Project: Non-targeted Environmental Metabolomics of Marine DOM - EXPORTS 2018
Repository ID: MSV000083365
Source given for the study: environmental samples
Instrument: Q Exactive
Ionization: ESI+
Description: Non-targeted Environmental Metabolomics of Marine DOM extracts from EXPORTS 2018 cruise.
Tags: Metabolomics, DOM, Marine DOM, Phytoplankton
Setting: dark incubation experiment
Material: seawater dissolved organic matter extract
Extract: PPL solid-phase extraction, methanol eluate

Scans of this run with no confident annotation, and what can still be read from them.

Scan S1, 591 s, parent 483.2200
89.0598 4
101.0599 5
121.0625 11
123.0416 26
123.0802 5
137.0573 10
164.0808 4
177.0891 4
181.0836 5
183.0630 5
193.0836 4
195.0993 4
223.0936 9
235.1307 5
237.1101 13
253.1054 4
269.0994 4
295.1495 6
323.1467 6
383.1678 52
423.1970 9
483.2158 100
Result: Small ions: 123.0802 C8H11O+, 101.0599 C5H9O2+, 89.0598 C4H9O2+. Candidate ion formulas, none certain: C22H36NaO10+ 0.24. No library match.

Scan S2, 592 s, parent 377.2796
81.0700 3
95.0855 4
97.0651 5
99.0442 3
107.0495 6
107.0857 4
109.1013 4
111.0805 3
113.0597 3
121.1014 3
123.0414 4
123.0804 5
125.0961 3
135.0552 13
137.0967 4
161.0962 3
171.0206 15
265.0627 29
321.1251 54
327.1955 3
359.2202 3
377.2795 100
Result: Small ions: 125.0961 C8H13O+, 123.0804 C8H11O+, 121.1014 C9H13+, 113.0597 C6H9O2+, 111.0805 C7H11O+, 109.1013 C8H13+, 107.0857 C8H11+, 107.0495 C7H7O+, 97.0651 C6H9O+, 95.0855 C7H11+, 81.0700 C6H9+. Formula: undetermined. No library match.

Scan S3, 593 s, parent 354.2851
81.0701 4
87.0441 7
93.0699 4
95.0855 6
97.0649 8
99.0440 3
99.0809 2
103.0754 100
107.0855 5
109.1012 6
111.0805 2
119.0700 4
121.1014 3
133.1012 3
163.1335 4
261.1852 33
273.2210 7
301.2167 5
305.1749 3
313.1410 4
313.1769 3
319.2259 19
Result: Ion formula probably C17H40NO6+. This spectrum alone may not be enough to confirm it.
Structure candidates for C17H36O6 [M+NH4]+, most likely first: 0.09 CCOCC(C)OCC(C)OCC(C)OCC(C)OCC(C)O | 0.03 CCOC(C)COC(C)COC(C)COC(C)COC(C)CO | 0.88 other
Assigned peaks: m/z 87.0441 C4H7O2+ | m/z 95.0855 C7H11+ | m/z 97.0649 C6H9O+ | m/z 103.0754 C5H11O2+ | m/z 107.0855 C8H11+ | m/z 109.1012 C8H13+

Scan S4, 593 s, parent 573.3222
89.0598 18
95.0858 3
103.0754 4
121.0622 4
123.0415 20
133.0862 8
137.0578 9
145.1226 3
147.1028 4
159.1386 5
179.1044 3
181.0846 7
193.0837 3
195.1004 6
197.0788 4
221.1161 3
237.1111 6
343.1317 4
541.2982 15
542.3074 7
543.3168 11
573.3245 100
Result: Small ions: 145.1226 C8H17O2+, 133.0862 C6H13O3+, 103.0754 C5H11O2+, 95.0858 C7H11+, 89.0598 C4H9O2+. Formula: undetermined. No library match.

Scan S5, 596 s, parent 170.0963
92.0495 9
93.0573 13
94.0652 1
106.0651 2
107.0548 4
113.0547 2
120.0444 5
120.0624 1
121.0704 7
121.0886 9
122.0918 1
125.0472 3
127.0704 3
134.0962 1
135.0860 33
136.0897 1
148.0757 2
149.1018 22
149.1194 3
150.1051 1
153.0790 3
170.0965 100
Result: Ion formula probably C12H12N+. May be an in-source fragment.

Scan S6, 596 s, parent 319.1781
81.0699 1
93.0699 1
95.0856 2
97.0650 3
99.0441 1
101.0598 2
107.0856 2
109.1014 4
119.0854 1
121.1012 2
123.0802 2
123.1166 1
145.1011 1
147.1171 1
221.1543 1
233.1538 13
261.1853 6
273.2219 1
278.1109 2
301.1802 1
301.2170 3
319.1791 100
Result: Ion formula probably C19H24N2NaO+. This ion alone may not settle the call.

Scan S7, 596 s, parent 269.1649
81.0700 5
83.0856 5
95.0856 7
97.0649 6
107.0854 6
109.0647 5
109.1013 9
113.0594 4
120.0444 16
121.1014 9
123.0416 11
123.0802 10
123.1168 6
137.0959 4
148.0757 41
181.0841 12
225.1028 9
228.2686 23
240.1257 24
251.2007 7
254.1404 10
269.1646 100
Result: Likely formula C17H20N2O ([M+H]+, ion C17H21N2O+).
Structure candidates for C17H20N2O [M+H]+, most likely first: 0.24 1,3-diethyldiphenylurea, CCN(C(=O)N(CC)c1ccccc1)c1ccccc1 | 0.05 Michler`s ketone, CN(C)c1ccc(C(=O)c2ccc(N(C)C)cc2)cc1 | 0.05 4-(ethylamino)-N-(4-ethylphenyl)benzamide, CCNc1ccc(C(=O)Nc2ccc(CC)cc2)cc1 | 0.66 other
Assigned peaks: m/z 81.0700 C6H9+ | m/z 83.0856 C6H11+ | m/z 95.0856 C7H11+ | m/z 97.0649 C6H9O+ | m/z 107.0854 C8H11+ | m/z 109.0647 C7H9O+ | m/z 109.1013 C8H13+ | m/z 120.0444 C7H6NO+ | m/z 121.1014 C9H13+ | m/z 123.0802 C8H11O+ | m/z 123.1168 C9H15+ | m/z 137.0959 C9H13O+ | m/z 148.0757 C9H10NO+ | m/z 225.1028 C14H13N2O+ loss of C3H8 | m/z 240.1257 C15H16N2O+• | m/z 269.1646 C17H21N2O+ precursor

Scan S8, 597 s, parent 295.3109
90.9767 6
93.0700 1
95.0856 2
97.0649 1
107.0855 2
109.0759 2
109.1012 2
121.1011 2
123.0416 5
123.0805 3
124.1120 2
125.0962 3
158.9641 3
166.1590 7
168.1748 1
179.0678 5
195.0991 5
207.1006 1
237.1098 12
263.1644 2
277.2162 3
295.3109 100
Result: Ion formula probably C19H39N2+. This ion alone may not settle the call.
